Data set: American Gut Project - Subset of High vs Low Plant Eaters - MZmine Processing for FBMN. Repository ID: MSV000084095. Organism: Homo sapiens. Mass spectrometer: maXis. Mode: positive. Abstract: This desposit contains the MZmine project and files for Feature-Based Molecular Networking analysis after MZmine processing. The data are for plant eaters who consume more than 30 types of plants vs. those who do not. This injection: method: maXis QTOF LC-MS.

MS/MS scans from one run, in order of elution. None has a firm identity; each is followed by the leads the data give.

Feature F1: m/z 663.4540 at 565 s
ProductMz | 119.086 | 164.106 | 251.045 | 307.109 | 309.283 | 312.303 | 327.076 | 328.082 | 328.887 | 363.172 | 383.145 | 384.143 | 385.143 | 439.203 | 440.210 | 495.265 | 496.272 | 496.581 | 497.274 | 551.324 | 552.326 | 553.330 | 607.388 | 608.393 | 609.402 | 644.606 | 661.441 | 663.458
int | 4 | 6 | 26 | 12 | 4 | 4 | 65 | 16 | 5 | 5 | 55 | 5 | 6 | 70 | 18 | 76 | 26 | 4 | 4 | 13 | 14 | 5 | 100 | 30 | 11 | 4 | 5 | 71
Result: Composition C42H64O4P+; not identified further. This scan alone may not settle the call.

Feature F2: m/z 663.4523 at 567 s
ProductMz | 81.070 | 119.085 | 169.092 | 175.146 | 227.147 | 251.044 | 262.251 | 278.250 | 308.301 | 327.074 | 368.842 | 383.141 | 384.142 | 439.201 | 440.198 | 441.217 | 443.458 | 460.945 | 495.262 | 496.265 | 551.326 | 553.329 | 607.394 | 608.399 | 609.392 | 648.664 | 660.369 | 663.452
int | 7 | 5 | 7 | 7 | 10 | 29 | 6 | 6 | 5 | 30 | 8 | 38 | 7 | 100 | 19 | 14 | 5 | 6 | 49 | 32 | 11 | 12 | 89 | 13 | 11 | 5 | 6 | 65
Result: Fragment formulas: 607.394 C38H56O4P+, 383.141 C22H24O4P+, 81.070 C6H9+. Likely formula C42H63O4P ([M+H]+, ion C42H64O4P+).

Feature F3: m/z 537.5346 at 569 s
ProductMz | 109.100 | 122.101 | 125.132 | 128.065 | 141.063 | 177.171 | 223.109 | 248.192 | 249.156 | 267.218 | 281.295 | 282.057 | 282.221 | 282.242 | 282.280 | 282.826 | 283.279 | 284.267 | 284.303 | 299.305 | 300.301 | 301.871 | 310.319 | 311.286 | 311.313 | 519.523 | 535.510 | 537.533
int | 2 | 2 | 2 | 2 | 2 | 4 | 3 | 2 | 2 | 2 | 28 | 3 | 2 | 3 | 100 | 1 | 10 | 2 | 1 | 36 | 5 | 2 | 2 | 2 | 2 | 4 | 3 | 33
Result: Fragment formulas: 299.305 C18H39N2O+, 282.280 C18H36NO+, 281.295 C18H37N2+. [M+H]+ of C34H68N2O2; a weak lead is N-[2-(hexadecanoylamino)ethyl]hexadecanamide, CCCCCCCCCCCCCCCC(=O)NCCNC(=O)CCCCCCCCCCCCCCC or something close to it. Confidence 0.65.
Candidates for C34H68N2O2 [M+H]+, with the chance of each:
- 65% N-[2-(hexadecanoylamino)ethyl]hexadecanamide, CCCCCCCCCCCCCCCC(=O)NCCNC(=O)CCCCCCCCCCCCCCC
- 35% not listed

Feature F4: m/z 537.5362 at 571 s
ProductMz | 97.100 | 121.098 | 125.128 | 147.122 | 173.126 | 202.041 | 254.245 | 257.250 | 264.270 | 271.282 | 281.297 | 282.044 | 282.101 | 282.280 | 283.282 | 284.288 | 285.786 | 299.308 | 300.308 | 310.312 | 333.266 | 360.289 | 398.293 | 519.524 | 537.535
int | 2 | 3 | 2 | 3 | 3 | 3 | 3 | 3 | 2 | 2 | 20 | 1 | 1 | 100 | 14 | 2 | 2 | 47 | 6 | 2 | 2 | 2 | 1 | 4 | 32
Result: Peaks explained: 299.308 C18H39N2O+, 282.280 C18H36NO+, 281.297 C18H37N2+. [M+H]+ of C34H68N2O2; a weak lead is N-[2-(hexadecanoylamino)ethyl]hexadecanamide, CCCCCCCCCCCCCCCC(=O)NCCNC(=O)CCCCCCCCCCCCCCC or something close to it. Likely class: Fatty Acyls. Confidence 0.66.
Candidates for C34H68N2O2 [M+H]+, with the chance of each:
- 66% N-[2-(hexadecanoylamino)ethyl]hexadecanamide, CCCCCCCCCCCCCCCC(=O)NCCNC(=O)CCCCCCCCCCCCCCC
- 34% not listed

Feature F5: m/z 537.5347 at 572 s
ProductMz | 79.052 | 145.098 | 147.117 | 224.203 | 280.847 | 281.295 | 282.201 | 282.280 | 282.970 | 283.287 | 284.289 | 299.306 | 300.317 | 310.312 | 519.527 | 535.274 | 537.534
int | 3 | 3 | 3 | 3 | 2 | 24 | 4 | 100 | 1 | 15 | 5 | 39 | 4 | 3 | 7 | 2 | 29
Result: Peaks explained: 519.527 C34H67N2O+, 299.306 C18H39N2O+, 282.280 C18H36NO+, 281.295 C18H37N2+. [M+H]+ of C34H68N2O2; a weak lead is N-[2-(hexadecanoylamino)ethyl]hexadecanamide, CCCCCCCCCCCCCCCC(=O)NCCNC(=O)CCCCCCCCCCCCCCC or something close to it. Confidence 0.66.
Candidates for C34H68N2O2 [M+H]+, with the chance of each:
- 66% N-[2-(hexadecanoylamino)ethyl]hexadecanamide, CCCCCCCCCCCCCCCC(=O)NCCNC(=O)CCCCCCCCCCCCCCC
- 34% not listed

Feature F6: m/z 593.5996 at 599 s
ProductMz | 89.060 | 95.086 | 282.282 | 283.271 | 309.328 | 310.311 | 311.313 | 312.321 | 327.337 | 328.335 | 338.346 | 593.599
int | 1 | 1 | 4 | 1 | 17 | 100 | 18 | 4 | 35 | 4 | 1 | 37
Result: Fragments: 327.337 C20H43N2O+, 310.311 C20H40NO+, 309.328 C20H41N2+. [M+H]+ of C38H76N2O2; a weak lead is CCCCCCCCCCCCCCCCCC(=O)NCCNC(=O)CCCCCCCCCCCCCCCCC or something close to it. Confidence 0.52.
Candidates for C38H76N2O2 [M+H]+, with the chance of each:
- 44% CCCCCCCCCCCCCCCCCC(=O)NCCNC(=O)CCCCCCCCCCCCCCCCC
- 56% not listed

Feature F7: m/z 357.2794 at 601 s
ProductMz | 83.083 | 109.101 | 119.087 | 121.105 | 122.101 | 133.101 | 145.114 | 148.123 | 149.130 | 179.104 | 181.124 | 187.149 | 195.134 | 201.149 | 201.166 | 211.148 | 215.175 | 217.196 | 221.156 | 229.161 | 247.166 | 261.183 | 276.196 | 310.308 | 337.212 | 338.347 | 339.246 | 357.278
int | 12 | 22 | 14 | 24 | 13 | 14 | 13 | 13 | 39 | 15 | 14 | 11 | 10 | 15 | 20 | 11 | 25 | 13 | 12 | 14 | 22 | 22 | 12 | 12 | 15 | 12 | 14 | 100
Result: Assigned ions: 119.087 C9H11+, 109.101 C8H13+. Tentative composition C24H37O2+.

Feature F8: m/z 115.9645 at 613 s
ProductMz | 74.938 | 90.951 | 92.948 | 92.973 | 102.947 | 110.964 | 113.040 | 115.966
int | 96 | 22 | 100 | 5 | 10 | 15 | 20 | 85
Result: Reads as inorganic or metal-containing ion. Confidence 0.80.

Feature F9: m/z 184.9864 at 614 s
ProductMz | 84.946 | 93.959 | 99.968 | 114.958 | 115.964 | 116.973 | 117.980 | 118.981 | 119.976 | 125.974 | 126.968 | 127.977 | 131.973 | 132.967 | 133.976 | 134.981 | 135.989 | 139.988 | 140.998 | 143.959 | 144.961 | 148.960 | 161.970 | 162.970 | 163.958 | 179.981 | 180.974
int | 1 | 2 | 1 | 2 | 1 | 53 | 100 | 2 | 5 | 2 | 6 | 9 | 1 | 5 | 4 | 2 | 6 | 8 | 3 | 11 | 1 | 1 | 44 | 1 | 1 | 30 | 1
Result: Reads as inorganic or metal-containing ion. Confidence 0.80.

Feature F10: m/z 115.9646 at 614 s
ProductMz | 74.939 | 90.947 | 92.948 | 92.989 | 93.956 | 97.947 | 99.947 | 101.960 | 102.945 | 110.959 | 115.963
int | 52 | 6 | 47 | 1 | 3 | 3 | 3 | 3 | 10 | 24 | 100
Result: Reads as inorganic or metal-containing ion. Confidence 0.80.

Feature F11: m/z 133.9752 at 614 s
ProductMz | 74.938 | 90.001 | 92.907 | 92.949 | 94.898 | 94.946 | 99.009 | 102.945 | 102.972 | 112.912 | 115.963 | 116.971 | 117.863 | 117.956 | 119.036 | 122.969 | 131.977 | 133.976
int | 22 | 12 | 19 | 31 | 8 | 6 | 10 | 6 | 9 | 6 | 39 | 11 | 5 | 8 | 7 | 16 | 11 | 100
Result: Reads as inorganic or metal-containing ion. Confidence 0.65.

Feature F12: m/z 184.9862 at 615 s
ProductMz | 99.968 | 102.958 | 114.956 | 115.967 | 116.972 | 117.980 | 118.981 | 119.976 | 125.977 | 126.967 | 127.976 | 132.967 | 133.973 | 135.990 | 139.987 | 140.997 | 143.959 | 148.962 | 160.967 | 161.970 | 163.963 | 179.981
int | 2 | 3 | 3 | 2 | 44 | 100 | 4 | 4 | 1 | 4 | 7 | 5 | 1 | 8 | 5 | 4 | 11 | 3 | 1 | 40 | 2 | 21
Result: Reads as inorganic or metal-containing ion. Confidence 0.80.

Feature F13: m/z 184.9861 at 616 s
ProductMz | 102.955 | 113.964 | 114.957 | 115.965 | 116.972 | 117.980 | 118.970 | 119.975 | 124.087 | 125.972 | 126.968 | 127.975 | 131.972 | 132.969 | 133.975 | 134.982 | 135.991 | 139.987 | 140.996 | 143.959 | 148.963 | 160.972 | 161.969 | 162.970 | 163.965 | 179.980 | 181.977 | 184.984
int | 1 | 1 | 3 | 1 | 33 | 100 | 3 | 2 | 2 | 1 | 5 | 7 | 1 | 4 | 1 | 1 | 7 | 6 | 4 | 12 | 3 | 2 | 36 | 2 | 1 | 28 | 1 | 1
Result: Reads as inorganic or metal-containing ion. Confidence 0.80.

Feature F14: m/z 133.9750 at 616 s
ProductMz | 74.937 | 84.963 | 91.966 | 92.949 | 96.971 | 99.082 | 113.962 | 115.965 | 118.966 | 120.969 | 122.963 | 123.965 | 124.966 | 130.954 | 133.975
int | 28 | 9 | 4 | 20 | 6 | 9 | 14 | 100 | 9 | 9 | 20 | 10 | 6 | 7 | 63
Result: Reads as inorganic or metal-containing ion. This scan alone may not settle the call. Confidence 0.74.

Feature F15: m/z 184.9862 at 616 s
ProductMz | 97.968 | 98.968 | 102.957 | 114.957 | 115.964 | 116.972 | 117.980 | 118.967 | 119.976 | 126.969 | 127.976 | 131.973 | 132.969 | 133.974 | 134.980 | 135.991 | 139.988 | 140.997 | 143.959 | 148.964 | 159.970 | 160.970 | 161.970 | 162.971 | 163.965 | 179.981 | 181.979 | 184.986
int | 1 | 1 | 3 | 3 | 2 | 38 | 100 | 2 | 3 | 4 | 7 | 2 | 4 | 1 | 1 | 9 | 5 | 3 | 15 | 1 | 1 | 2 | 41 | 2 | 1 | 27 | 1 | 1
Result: Reads as inorganic or metal-containing ion. Confidence 0.80.

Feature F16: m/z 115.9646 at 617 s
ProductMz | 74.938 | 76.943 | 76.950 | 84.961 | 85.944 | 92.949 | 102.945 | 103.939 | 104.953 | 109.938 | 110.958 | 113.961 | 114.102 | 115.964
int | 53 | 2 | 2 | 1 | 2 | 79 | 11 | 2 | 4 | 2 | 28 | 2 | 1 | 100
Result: Reads as inorganic or metal-containing ion. Confidence 0.80.

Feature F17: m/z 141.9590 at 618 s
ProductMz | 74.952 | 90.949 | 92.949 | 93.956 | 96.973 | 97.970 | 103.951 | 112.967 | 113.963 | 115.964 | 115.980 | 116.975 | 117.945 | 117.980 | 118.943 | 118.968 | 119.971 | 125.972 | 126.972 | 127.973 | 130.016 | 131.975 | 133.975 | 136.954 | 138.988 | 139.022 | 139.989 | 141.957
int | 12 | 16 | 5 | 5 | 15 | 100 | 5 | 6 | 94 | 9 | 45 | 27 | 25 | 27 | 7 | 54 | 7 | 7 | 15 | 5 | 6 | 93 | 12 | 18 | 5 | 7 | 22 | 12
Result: Reads as inorganic or metal-containing ion. Confidence 0.80.

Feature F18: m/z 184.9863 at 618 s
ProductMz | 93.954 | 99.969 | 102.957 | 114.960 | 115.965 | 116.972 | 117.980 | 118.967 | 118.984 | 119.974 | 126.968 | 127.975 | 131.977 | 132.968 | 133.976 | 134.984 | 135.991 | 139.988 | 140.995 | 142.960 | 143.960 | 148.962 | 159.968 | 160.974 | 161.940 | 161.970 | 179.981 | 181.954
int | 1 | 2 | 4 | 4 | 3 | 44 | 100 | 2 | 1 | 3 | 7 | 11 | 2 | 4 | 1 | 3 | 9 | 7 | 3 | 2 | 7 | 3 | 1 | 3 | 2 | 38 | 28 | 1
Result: Reads as inorganic or metal-containing ion. Confidence 0.80.

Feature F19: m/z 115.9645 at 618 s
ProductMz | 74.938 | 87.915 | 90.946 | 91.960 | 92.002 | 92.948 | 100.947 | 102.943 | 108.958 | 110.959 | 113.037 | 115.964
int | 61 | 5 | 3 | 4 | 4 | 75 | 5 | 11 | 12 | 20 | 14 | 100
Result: Reads as inorganic or metal-containing ion. Confidence 0.80.
